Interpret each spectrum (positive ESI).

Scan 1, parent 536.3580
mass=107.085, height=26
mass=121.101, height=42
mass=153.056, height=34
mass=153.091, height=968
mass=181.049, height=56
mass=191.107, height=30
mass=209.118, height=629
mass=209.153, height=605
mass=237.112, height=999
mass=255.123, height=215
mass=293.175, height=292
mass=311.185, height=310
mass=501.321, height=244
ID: Ion C30H50NO7+, likely [M+NH4]+ of C30H46O7; structure open. It comes off at 11.0 min.
Peak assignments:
- 501.321 = C30H45O6+
- 311.185 = C17H27O5+
- 293.175 = C17H25O4+
- 255.123 = C13H19O5+
- 237.112 = C13H17O4+
- 209.153 = C13H21O2+
- 209.118 = C12H17O3+
- 181.049 = C9H9O4+
- 153.091 = C9H13O2+
- 121.101 = C9H13+

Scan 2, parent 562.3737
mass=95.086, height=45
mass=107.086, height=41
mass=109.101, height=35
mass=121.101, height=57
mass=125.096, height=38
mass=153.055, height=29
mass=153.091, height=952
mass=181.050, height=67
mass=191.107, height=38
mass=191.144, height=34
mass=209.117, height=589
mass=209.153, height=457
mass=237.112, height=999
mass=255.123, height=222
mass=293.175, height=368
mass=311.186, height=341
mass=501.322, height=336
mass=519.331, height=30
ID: Tentative composition C32H52NO7+. It comes off at 11.0 min.
Peak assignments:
- 501.322 = C30H45O6+
- 311.186 = C17H27O5+
- 293.175 = C17H25O4+
- 255.123 = C13H19O5+
- 237.112 = C13H17O4+
- 209.153 = C13H21O2+
- 209.117 = C12H17O3+
- 181.050 = C9H9O4+
- 153.091 = C9H13O2+
- 121.101 = C9H13+
- 107.086 = C8H11+
- 95.086 = C7H11+

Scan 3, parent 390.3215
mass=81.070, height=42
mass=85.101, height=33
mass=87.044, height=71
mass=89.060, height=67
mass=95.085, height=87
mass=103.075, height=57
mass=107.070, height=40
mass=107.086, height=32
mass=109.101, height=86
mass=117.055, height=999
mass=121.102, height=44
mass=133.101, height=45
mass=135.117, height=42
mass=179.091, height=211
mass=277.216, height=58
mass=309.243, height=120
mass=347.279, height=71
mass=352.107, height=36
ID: Tentative composition C21H44NO5+. It comes off at 11.2 min.
Peak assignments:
- 347.279 = C19H39O5+
- 309.243 = C19H33O3+
- 277.216 = C18H29O2+
- 179.091 = C7H15O5+
- 135.117 = C10H15+
- 133.101 = C10H13+
- 121.102 = C9H13+
- 117.055 = C5H9O3+
- 109.101 = C8H13+
- 103.075 = C5H11O2+
- 95.085 = C7H11+
- 87.044 = C4H7O2+
- 81.070 = C6H9+

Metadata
Source given for the study: environmental samples
MS platform: Q Exactive
Material: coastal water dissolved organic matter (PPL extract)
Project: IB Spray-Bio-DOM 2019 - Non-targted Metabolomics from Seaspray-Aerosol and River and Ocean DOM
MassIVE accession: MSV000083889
